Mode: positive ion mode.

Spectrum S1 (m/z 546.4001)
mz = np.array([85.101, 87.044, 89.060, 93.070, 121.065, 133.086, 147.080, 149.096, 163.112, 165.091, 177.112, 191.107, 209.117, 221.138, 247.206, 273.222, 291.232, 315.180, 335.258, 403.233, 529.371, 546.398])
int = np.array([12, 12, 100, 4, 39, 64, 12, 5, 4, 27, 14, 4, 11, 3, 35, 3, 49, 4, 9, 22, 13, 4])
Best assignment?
Tentatively CCCCCCCCCc1ccc(OCCOCCOCCOCCOCCOCCOCCO)cc1 or a related isomer (C29H52O8, [M+NH4]+). Likely class: Benzene and substituted derivatives. Observed at 638 s.
Fragment ions: 85.101 = C6H13+; 87.044 = C4H7O2+; 121.065 = C8H9O+; 147.080 = C10H11O+; 149.096 = C10H13O+; 163.112 = C11H15O+; 165.091 = C10H13O2+; 191.107 = C12H15O2+; 209.117 = C12H17O3+; 247.206 = C17H27O+; 291.232 = C19H31O2+; 315.180 = C16H27O6+; 403.233 = C20H35O8+; 529.371 = C29H53O8+; 546.398 = C29H56NO8+ (precursor)
Chance of each structure for C29H52O8 [M+NH4]+: CCCCCCCCCc1ccc(OCCOCCOCCOCCOCCOCCOCCO)cc1, p=0.22; CCCCCCC(C)(C)c1ccc(OCCOCCOCCOCCOCCOCCOCCO)cc1, p=0.18; something else, p=0.60

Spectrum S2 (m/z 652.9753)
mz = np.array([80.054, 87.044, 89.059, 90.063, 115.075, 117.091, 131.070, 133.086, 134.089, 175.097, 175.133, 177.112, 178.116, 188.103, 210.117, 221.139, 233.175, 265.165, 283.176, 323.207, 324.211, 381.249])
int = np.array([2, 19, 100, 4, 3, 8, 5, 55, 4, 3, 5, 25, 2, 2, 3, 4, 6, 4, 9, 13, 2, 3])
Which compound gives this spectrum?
Fragments with one fitting formula: 117.091 C6H13O2+, 89.059 C4H9O2+, 87.044 C4H7O2+. No confident formula. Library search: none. Observed at 639 s.

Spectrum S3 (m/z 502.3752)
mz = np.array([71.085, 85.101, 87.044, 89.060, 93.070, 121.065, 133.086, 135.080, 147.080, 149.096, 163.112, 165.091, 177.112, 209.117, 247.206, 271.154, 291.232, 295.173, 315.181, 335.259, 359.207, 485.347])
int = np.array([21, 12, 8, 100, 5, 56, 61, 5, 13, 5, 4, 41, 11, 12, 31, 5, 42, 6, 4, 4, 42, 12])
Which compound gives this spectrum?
Tentatively CCCCCCCCCc1ccc(OCCOCCOCCOCCOCCOCCO)cc1 or a related isomer (C27H48O7, [M+NH4]+). Likely class: Benzene and substituted derivatives. Observed at 639 s.
Fragment ions: 71.085 = C5H11+; 85.101 = C6H13+; 87.044 = C4H7O2+; 93.070 = C7H9+; 121.065 = C8H9O+; 135.080 = C9H11O+; 147.080 = C10H11O+; 149.096 = C10H13O+; 165.091 = C10H13O2+; 209.117 = C12H17O3+; 247.206 = C17H27O+; 271.154 = C14H23O5+; 359.207 = C18H31O7+; 485.347 = C27H49O7+
Chance of each structure for C27H48O7 [M+NH4]+: CCCCCCC(C)(C)c1ccc(OCCOCCOCCOCCOCCOCCO)cc1, p=0.21; CCCCCCCCCc1ccc(OCCOCCOCCOCCOCCOCCO)cc1, p=0.14; something else, p=0.65

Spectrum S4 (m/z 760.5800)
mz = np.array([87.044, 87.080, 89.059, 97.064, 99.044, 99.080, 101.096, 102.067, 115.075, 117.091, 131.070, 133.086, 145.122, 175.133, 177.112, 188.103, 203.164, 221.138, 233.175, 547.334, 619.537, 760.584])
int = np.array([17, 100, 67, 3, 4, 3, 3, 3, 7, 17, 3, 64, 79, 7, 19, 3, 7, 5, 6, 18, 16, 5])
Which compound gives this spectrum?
Ion C38H82NO13+, likely [M+NH4]+ of C38H78O13; structure open. Observed at 640 s.
Fragment ions: 87.044 = C4H7O2+; 87.080 = C5H11O+; 89.059 = C4H9O2+; 115.075 = C6H11O2+; 117.091 = C6H13O2+; 145.122 = C8H17O2+; 175.133 = C9H19O3+; 177.112 = C8H17O4+; 203.164 = C11H23O3+; 221.138 = C10H21O5+; 233.175 = C12H25O4+; 547.334 = C24H51O13+; 760.584 = C38H82NO13+ (precursor)

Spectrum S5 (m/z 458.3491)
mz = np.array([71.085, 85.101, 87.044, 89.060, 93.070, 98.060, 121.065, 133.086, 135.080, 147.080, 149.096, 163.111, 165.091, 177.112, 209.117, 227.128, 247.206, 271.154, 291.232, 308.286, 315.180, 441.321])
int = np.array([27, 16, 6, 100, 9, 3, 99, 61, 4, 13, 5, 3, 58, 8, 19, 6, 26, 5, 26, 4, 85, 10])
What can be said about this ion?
Tentatively CCCCCCCCCc1ccc(OCCOCCOCCOCCOCCO)cc1 or a related isomer (C25H44O6, [M+NH4]+). Likely class: Benzene and substituted derivatives. Observed at 640 s.
Fragment ions: 71.085 = C5H11+; 85.101 = C6H13+; 87.044 = C4H7O2+; 93.070 = C7H9+; 121.065 = C8H9O+; 147.080 = C10H11O+; 149.096 = C10H13O+; 165.091 = C10H13O2+; 209.117 = C12H17O3+; 227.128 = C12H19O4+; 247.206 = C17H27O+; 271.154 = C14H23O5+; 315.180 = C16H27O6+; 441.321 = C25H45O6+
Chance of each structure for C25H44O6 [M+NH4]+: CCCCCCC(C)(C)c1ccc(OCCOCCOCCOCCOCCO)cc1, p=0.28; CCCCCCCCCc1ccc(OCCOCCOCCOCCOCCO)cc1, p=0.14; something else, p=0.58

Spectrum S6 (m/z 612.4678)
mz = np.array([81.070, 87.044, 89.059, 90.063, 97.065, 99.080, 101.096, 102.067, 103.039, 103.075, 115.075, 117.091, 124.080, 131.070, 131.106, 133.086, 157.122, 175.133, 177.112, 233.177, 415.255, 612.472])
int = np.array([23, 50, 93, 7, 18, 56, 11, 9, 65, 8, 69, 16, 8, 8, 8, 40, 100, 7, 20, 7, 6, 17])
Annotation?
Fragments with one fitting formula: 157.122 C9H17O2+, 131.106 C7H15O2+, 131.070 C6H11O3+, 117.091 C6H13O2+, 115.075 C6H11O2+, 103.075 C5H11O2+, 103.039 C4H7O3+, 101.096 C6H13O+, 99.080 C6H11O+, 97.065 C6H9O+, 89.059 C4H9O2+, 87.044 C4H7O2+, 81.070 C6H9+. Formula candidates: C31H66NO10+, score 0.13. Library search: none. Observed at 640 s.

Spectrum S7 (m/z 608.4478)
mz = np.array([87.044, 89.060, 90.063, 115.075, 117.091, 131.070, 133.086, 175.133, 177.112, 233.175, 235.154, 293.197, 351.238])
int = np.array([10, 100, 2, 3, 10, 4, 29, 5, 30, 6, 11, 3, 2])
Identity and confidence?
Fragments with one fitting formula: 117.091 C6H13O2+, 89.060 C4H9O2+, 87.044 C4H7O2+. Formula candidates: C30H62N3O9+, score 0.15. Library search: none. Observed at 641 s.

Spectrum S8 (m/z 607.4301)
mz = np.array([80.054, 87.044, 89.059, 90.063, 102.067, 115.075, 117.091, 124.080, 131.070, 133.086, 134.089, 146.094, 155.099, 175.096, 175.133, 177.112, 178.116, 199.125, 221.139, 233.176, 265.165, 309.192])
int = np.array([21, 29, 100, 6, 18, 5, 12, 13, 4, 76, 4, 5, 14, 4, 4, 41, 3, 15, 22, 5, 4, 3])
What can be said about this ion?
Fragments with one fitting formula: 117.091 C6H13O2+, 115.075 C6H11O2+, 89.059 C4H9O2+, 87.044 C4H7O2+. No confident formula. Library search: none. Observed at 641 s.

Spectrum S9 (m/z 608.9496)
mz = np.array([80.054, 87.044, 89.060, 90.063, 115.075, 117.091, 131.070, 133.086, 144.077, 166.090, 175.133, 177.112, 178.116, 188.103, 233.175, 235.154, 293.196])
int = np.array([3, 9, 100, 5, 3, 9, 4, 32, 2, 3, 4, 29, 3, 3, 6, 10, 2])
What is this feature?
Fragments with one fitting formula: 117.091 C6H13O2+, 89.060 C4H9O2+, 87.044 C4H7O2+. No confident formula. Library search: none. Observed at 641 s.

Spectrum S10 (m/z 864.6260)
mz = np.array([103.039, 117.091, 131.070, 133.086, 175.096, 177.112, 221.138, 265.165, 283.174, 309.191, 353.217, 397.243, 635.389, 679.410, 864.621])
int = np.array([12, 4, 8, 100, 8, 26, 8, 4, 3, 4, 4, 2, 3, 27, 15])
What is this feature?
Ion C42H90NO16+, likely [M+NH4]+ of C42H86O16; structure open. Observed at 641 s.
Fragment ions: 103.039 = C4H7O3+; 117.091 = C6H13O2+; 131.070 = C6H11O3+; 175.096 = C8H15O4+; 177.112 = C8H17O4+; 221.138 = C10H21O5+; 353.217 = C16H33O8+; 679.410 = C30H63O16+; 864.621 = C42H90NO16+ (precursor)
Chance of each structure for C42H86O16 [M+NH4]+: CCCCCCCCCCCCOCCOCCOCCOCCOCCOCCOCCOCCOCCOCCOCCOCCOCCOCCOCCO, p=0.50; something else, p=0.50

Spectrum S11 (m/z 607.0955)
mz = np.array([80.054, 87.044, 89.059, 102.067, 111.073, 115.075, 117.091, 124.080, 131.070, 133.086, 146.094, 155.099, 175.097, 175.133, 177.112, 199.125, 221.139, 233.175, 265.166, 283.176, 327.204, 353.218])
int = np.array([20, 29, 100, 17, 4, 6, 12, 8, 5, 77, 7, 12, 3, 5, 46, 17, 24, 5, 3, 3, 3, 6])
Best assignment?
Fragments with one fitting formula: 117.091 C6H13O2+, 115.075 C6H11O2+, 89.059 C4H9O2+, 87.044 C4H7O2+. No confident formula. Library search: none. Observed at 641 s.

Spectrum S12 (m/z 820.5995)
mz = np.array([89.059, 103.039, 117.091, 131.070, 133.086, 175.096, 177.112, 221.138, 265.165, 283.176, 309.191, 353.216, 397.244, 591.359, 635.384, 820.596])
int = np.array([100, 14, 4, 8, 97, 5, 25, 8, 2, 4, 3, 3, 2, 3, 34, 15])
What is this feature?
Best ion formula, uncertain: C40H86NO15+. This spectrum alone may not be enough to confirm it. Observed at 642 s.
Fragment ions: 89.059 = C4H9O2+; 103.039 = C4H7O3+; 131.070 = C6H11O3+; 175.096 = C8H15O4+; 177.112 = C8H17O4+; 221.138 = C10H21O5+; 635.384 = C28H59O15+; 820.596 = C40H86NO15+ (precursor)
Chance of each structure for C40H82O15 [M+NH4]+: CCCCCCCCCCCCOCCOCCOCCOCCOCCOCCOCCOCCOCCOCCOCCOCCOCCOCCO, p=0.30; something else, p=0.70

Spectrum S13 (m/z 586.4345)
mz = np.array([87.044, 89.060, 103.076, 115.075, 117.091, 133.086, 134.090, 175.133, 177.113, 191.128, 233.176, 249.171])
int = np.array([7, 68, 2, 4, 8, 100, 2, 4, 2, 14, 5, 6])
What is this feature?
Fragments with one fitting formula: 117.091 C6H13O2+, 89.060 C4H9O2+, 87.044 C4H7O2+. No confident formula. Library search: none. Observed at 642 s.

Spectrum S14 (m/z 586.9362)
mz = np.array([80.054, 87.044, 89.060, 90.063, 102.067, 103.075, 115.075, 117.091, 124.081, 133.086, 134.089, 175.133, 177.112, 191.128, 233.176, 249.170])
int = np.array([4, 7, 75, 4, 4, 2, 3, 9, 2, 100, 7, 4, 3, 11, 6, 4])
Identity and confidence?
Fragments with one fitting formula: 117.091 C6H13O2+, 89.060 C4H9O2+, 87.044 C4H7O2+. No confident formula. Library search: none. Observed at 642 s.

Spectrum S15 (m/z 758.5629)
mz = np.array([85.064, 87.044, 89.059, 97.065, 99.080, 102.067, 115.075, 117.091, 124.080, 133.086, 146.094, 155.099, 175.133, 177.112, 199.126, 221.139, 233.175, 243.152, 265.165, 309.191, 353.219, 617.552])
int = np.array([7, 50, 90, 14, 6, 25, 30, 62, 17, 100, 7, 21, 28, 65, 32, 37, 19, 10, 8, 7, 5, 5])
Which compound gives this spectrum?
Best ion formula, uncertain: C38H80NO13+. This spectrum alone may not be enough to confirm it. Observed at 642 s.
Fragment ions: 85.064 = C5H9O+; 87.044 = C4H7O2+; 89.059 = C4H9O2+; 97.065 = C6H9O+; 99.080 = C6H11O+; 115.075 = C6H11O2+; 117.091 = C6H13O2+; 175.133 = C9H19O3+; 177.112 = C8H17O4+; 221.139 = C10H21O5+; 233.175 = C12H25O4+; 265.165 = C12H25O6+; 309.191 = C14H29O7+
Chance of each structure for C38H76O13 [M+NH4]+: CCCCCCCCCCCCCCCC(=O)OCCOCCOCCOCCOCCOCCOCCOCCOCCOCCOCCO, p=0.33; something else, p=0.67

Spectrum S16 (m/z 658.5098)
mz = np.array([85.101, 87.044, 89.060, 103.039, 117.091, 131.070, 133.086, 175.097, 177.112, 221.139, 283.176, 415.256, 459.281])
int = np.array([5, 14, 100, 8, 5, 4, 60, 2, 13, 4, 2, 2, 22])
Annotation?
Tentatively C13-Alcohol-10-ethoxylate, CCCCCCCCCCCCCOCCOCCOCCOCCOCCOCCOCCOCCOCCOCCO or a related isomer (C33H68O11, [M+NH4]+). Likely class: Organooxygen compounds. Observed at 643 s.
Fragment ions: 85.101 = C6H13+; 87.044 = C4H7O2+; 89.060 = C4H9O2+; 103.039 = C4H7O3+; 117.091 = C6H13O2+; 177.112 = C8H17O4+; 221.139 = C10H21O5+; 459.281 = C20H43O11+
Chance of each structure for C33H68O11 [M+NH4]+: C13-Alcohol-10-ethoxylate, CCCCCCCCCCCCCOCCOCCOCCOCCOCCOCCOCCOCCOCCOCCO, p=0.32; CC(C)CCCCCCCCCCOCCOCCOCCOCCOCCOCCOCCOCCOCCOCCO, p=0.05; something else, p=0.63

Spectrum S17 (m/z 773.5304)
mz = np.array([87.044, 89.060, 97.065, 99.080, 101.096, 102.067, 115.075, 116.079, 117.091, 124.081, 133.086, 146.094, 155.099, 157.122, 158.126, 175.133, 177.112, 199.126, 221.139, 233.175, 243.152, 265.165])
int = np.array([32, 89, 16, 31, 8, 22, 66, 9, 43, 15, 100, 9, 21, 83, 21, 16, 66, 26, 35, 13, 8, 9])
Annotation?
Fragments with one fitting formula: 157.122 C9H17O2+, 117.091 C6H13O2+, 115.075 C6H11O2+, 101.096 C6H13O+, 99.080 C6H11O+, 97.065 C6H9O+, 89.060 C4H9O2+, 87.044 C4H7O2+. No confident formula. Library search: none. Observed at 643 s.

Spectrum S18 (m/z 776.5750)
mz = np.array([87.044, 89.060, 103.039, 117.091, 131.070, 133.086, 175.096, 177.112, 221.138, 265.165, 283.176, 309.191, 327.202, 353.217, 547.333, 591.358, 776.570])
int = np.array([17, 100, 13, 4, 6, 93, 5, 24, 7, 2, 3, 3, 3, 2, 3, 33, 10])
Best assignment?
Best ion formula, uncertain: C38H82NO14+. Likely class: Organooxygen compounds. Observed at 643 s.
Fragment ions: 87.044 = C4H7O2+; 89.060 = C4H9O2+; 103.039 = C4H7O3+; 131.070 = C6H11O3+; 175.096 = C8H15O4+; 177.112 = C8H17O4+; 221.138 = C10H21O5+; 591.358 = C26H55O14+; 776.570 = C38H82NO14+ (precursor)
Chance of each structure for C38H78O14 [M+NH4]+: CCCCCCCCCCCCOCCOCCOCCOCCOCCOCCOCCOCCOCCOCCOCCOCCOCCO, p=0.42; something else, p=0.58

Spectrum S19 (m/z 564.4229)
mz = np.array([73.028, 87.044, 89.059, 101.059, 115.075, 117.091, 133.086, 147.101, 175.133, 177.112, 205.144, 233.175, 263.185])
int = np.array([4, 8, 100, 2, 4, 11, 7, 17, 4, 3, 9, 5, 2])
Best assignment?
Fragments with one fitting formula: 147.101 C7H15O3+, 117.091 C6H13O2+, 89.059 C4H9O2+, 87.044 C4H7O2+. Formula candidates: C28H58N3O8+, score 0.29. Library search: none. Observed at 643 s.

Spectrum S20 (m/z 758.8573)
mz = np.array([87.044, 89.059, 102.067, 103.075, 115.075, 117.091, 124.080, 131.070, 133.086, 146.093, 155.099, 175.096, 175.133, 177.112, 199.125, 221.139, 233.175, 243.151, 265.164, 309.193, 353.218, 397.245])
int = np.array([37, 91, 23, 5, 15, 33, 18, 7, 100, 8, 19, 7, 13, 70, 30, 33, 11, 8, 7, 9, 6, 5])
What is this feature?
Fragments with one fitting formula: 131.070 C6H11O3+, 117.091 C6H13O2+, 115.075 C6H11O2+, 89.059 C4H9O2+, 87.044 C4H7O2+. No confident formula. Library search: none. Observed at 643 s.

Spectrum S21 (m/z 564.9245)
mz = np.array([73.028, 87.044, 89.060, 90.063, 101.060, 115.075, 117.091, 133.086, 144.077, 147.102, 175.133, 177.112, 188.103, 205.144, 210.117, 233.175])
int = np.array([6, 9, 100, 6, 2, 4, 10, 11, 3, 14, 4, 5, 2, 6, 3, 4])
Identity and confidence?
Fragments with one fitting formula: 147.102 C7H15O3+, 117.091 C6H13O2+, 89.060 C4H9O2+, 87.044 C4H7O2+, 73.028 C3H5O2+. No confident formula. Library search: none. Observed at 643 s.

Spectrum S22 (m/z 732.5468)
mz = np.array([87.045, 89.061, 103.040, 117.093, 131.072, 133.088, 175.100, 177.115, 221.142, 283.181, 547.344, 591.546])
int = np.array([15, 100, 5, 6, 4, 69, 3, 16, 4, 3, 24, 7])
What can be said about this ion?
The ion is C36H78NO13+. This ion alone may not settle the call. Observed at 644 s.

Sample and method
Organism or sample type: Burkholderia
MS platform: Orbitrap ID-X
Study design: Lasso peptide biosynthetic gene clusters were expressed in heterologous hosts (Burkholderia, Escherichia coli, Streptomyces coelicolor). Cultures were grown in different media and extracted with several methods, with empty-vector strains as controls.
Sample metadata: extract: XAD resin; medium: M9; method: Orbitrap ID-X LC-MS/MS
Project: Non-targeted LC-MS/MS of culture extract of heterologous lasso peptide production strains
